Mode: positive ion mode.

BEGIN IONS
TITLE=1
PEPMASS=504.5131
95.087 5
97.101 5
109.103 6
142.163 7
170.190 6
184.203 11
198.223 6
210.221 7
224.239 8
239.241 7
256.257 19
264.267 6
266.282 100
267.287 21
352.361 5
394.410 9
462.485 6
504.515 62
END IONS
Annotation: The ion is C34H66NO+. A better scan would help confirm this. RT 680 s.

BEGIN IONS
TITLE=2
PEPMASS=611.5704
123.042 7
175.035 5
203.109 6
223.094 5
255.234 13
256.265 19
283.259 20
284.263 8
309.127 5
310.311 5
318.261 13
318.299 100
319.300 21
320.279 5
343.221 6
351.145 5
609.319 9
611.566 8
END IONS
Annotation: Tentative formulas, best first: C37H75N2O4+ (score 0.35, explains 57%). RT 682 s.

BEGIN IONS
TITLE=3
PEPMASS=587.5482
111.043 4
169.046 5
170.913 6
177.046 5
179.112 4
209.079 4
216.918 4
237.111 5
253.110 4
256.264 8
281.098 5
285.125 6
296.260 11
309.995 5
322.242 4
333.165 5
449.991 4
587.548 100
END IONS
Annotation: Ion formula probably C36H72N2NaO2+. This ion alone may not settle the call. RT 683 s.

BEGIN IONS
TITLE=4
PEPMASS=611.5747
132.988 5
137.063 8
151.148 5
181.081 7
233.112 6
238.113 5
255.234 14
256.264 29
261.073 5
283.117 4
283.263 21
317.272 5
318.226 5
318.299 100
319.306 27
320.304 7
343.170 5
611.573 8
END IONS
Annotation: Tentative formulas, best first: C37H75N2O4+ (score 0.10, explains 47%). RT 683 s.

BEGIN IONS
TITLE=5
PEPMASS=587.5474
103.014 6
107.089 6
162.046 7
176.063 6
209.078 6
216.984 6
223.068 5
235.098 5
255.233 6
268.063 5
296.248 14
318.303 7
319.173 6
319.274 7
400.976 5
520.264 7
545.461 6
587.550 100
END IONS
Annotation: The ion is C36H72N2NaO2+. This ion alone may not settle the call. RT 684 s.

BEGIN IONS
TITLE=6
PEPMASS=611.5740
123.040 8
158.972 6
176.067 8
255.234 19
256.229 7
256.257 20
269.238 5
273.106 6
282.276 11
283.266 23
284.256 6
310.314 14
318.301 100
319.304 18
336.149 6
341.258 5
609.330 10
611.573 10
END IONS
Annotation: Tentative formulas, best first: C37H75N2O4+ (score 0.10, explains 50%). RT 685 s.

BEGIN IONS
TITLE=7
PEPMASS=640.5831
132.982 7
148.083 6
223.095 6
223.141 5
226.943 8
238.111 5
249.111 8
255.230 33
256.234 10
271.097 6
283.264 100 C18H35O2+
284.263 21
291.156 9
297.119 6
311.292 12
339.167 6
574.467 6
640.586 7
END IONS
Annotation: Ion formula probably C39H78NO5+. A better scan would help confirm this. Confidence 0.83. RT 686 s.

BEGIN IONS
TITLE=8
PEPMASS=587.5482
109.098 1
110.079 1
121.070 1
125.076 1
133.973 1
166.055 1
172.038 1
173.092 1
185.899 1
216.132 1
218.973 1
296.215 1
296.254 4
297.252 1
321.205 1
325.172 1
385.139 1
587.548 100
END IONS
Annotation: Ion formula probably C36H72N2NaO2+. This ion alone may not settle the call. RT 688 s.

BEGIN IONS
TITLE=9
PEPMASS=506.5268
111.115 5
142.164 3
176.069 3
196.170 3
198.222 5 C13H28N+
224.225 3
239.237 11 C16H31O+
256.230 4
256.263 27 C16H34NO+
257.272 4
266.288 11
267.283 4
268.299 100 C18H38N+
269.300 23
296.297 3
394.401 4
504.516 7
506.528 49 C34H68NO+ (precursor)
END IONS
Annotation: Tentatively N-[(Z)-octadec-9-enyl]hexadecanamide, CCCCCCCCC=CCCCCCCCCNC(=O)CCCCCCCCCCCCCCC or a related isomer (C34H67NO, [M+H]+). Confidence 0.53. RT 689 s.
Structure candidates for C34H67NO [M+H]+, most likely first: 0.53 N-[(Z)-octadec-9-enyl]hexadecanamide, CCCCCCCCC=CCCCCCCCCNC(=O)CCCCCCCCCCCCCCC; 0.47 something else

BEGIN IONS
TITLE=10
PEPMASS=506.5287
95.087 3
109.101 3
156.176 4 C10H22N+
157.181 2
226.256 3
239.235 6
256.263 17 C16H34NO+
257.264 3
268.298 100 C18H38N+
269.265 2
269.303 18
504.517 3
506.526 65 C34H68NO+ (precursor)
END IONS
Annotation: Tentatively N-[(Z)-octadec-9-enyl]hexadecanamide, CCCCCCCCC=CCCCCCCCCNC(=O)CCCCCCCCCCCCCCC or a related isomer (C34H67NO, [M+H]+). Likely class: Fatty Acyls. Confidence 0.60. RT 690 s.
Structure candidates for C34H67NO [M+H]+, most likely first: 0.60 N-[(Z)-octadec-9-enyl]hexadecanamide, CCCCCCCCC=CCCCCCCCCNC(=O)CCCCCCCCCCCCCCC; 0.40 something else

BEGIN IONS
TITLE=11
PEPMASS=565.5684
106.088 4
247.089 2
274.272 65
275.274 7
275.300 3
281.297 10 C18H37N2+
282.223 5
282.279 100 C18H36NO+
283.282 17
284.290 2
299.302 14
300.311 6
309.327 9 C20H41N2+
310.309 86 C20H40NO+
311.313 20
327.337 17 C20H43N2O+
328.338 6
339.201 2
END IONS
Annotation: Tentatively N-[2-(hexadecanoylamino)ethyl]octadecanamide, CCCCCCCCCCCCCCCCCC(=O)NCCNC(=O)CCCCCCCCCCCCCCC or a related isomer (C36H72N2O2, [M+H]+). A better scan would help confirm this. Confidence 0.69. RT 690 s.
Structure candidates for C36H72N2O2 [M+H]+, most likely first: 0.69 N-[2-(hexadecanoylamino)ethyl]octadecanamide, CCCCCCCCCCCCCCCCCC(=O)NCCNC(=O)CCCCCCCCCCCCCCC; 0.31 something else

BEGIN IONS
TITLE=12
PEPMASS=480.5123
100.072 1
102.089 2
116.105 1
139.043 1
179.065 1
198.218 1
200.196 1
226.840 1
226.951 1
237.113 1
256.262 19 C16H34NO+
257.265 5
284.278 1
295.112 1
298.303 1
299.314 1
311.169 1
480.511 100 C32H66NO+ (precursor)
END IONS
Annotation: Ion formula probably C32H66NO+. Confidence 0.62. RT 691 s.
Structure candidates for C32H65NO [M+H]+, most likely first: 0.38 N-hexadecylhexadecanamide, CCCCCCCCCCCCCCCCNC(=O)CCCCCCCCCCCCCCC; 0.62 something else

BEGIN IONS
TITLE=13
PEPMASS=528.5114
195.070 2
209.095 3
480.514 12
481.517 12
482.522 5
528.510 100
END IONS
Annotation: The ion is C34H67NNaO+. This ion alone may not settle the call. RT 692 s.

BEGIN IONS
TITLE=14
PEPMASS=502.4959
95.085 6 C7H11+
97.103 4
111.120 5
142.157 3
156.175 3
226.250 2
239.237 8 C16H31O+
256.262 23 C16H34NO+
268.298 100 C18H38N+
338.335 2
352.352 3
408.426 2
502.494 7 C32H65NNaO+ (precursor)
END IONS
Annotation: Tentatively N-hexadecylhexadecanamide, CCCCCCCCCCCCCCCCNC(=O)CCCCCCCCCCCCCCC or a related isomer (C32H65NO, [M+Na]+). This ion alone may not settle the call. Confidence 0.53. RT 693 s.

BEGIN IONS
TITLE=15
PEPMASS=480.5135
102.092 1 C5H12NO+
144.135 1
240.242 1
242.287 2 C16H36N+
256.263 20 C16H34NO+
257.265 3
258.266 1
298.306 1
312.335 1
478.506 1
480.513 100
END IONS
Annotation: Tentatively N-hexadecylhexadecanamide, CCCCCCCCCCCCCCCCNC(=O)CCCCCCCCCCCCCCC or a related isomer (C32H65NO, [M+H]+). Confidence 0.59. RT 693 s.
Structure candidates for C32H65NO [M+H]+, most likely first: 0.59 N-hexadecylhexadecanamide, CCCCCCCCCCCCCCCCNC(=O)CCCCCCCCCCCCCCC; 0.41 something else

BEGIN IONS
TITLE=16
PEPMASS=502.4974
95.088 2
97.102 4
156.170 2
170.199 2
184.199 2
212.244 2
226.253 3
239.235 6
256.262 15
268.267 5
268.300 100 C18H38N+
408.424 3
422.443 2
END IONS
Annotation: Tentatively N-hexadecylhexadecanamide, CCCCCCCCCCCCCCCCNC(=O)CCCCCCCCCCCCCCC or a related isomer (C32H65NO, [M+Na]+). This ion alone may not settle the call. Confidence 0.52. RT 694 s.

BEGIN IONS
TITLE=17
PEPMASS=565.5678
222.989 5
256.264 6 C16H34NO+
265.266 6 C17H33N2+
268.284 7
274.236 8
274.275 100 C16H36NO2+
275.278 21
282.276 39
283.282 14
284.280 5
299.307 11 C18H39N2O+
310.277 10 C19H36NO2+
310.310 69 C20H40NO+
311.318 11
319.166 6
327.340 6 C20H43N2O+
339.145 8
387.234 6
END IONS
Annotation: [M+H]+ of C36H72N2O2; probably N-[2-(hexadecanoylamino)ethyl]octadecanamide, CCCCCCCCCCCCCCCCCC(=O)NCCNC(=O)CCCCCCCCCCCCCCC or a near isomer. Likely class: Fatty Acyls. A better scan would help confirm this. Confidence 0.74. RT 694 s.
Structure candidates for C36H72N2O2 [M+H]+, most likely first: 0.74 N-[2-(hexadecanoylamino)ethyl]octadecanamide, CCCCCCCCCCCCCCCCCC(=O)NCCNC(=O)CCCCCCCCCCCCCCC; 0.26 something else

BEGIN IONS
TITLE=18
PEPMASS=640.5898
132.991 7
138.094 7
139.074 7
151.145 6
175.034 6
181.083 10
193.087 6 C11H13O3+
235.093 8
255.232 11 C16H31O2+
256.231 7
268.297 8
283.263 100 C18H35O2+
284.265 13
307.147 6
311.256 8
311.297 34 C20H39O2+
312.295 7
506.528 10 C34H68NO+ loss of C5H10O4
END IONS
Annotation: Ion formula probably C39H78NO5+. A better scan would help confirm this. Confidence 0.74. RT 701 s.

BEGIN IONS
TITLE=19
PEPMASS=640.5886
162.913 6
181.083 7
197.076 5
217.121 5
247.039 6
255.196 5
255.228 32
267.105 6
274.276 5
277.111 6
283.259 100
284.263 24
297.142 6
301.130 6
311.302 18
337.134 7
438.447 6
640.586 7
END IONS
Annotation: Ion formula probably C39H78NO5+. A better scan would help confirm this. Much of the strong signal is not assigned to this ion. RT 711 s.

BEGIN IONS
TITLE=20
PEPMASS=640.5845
159.997 6
165.049 6
176.040 6
253.139 7
255.231 26 C16H31O2+
256.232 9
265.021 6
265.100 6
283.262 100 C18H35O2+
284.264 19
299.148 6
311.294 25 C20H39O2+
312.290 7 C19H38NO2+
321.170 7
331.185 6
349.141 6
355.144 7
403.125 6
END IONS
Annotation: Ion formula probably C39H78NO5+. Confidence 0.77. RT 712 s.

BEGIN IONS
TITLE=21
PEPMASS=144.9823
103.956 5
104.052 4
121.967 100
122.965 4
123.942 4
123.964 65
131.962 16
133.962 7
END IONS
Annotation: Reads as inorganic or metal-containing ion. Confidence 0.80. RT 731 s.

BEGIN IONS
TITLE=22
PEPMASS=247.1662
124.087 100 C6H10N3+ loss of C6H9N3
125.091 8
135.976 6
148.087 40 C8H10N3+ loss of C4H9N3
149.087 10
161.081 7 C8H9N4+ loss of C4H10N2
162.129 5
165.093 5
165.113 10 C8H13N4+ loss of C4H6N2
171.111 5
189.109 21
189.137 6
204.040 5
206.101 7
231.125 5
245.143 7
END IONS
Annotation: The ion is C12H19N6+. A better scan would help confirm this. Confidence 0.97. RT 731 s.

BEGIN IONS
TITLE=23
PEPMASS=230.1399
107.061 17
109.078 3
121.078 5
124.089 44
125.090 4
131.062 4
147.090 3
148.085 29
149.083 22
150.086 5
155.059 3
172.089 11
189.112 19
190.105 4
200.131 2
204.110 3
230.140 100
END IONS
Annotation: The ion is C12H16N5+. A better scan would help confirm this. RT 736 s.

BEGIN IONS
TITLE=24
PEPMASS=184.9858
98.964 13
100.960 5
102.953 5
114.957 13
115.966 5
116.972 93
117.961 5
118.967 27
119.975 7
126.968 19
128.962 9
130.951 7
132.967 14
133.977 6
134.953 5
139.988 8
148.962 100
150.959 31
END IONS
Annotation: Reads as inorganic or metal-containing ion. Confidence 0.80. RT 742 s.

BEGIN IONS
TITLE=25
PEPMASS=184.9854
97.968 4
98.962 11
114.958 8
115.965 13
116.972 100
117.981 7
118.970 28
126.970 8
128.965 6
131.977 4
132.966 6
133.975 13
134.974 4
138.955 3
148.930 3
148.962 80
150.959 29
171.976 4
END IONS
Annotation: Reads as inorganic or metal-containing ion. Confidence 0.80. RT 744 s.

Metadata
Species: Bacillus subtilis
Instrument: maXis
Study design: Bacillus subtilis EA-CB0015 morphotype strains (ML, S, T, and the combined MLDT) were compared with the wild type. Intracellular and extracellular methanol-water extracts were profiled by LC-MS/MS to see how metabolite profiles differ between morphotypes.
Strain: EA-CB0015
Run type: standard
Dataset: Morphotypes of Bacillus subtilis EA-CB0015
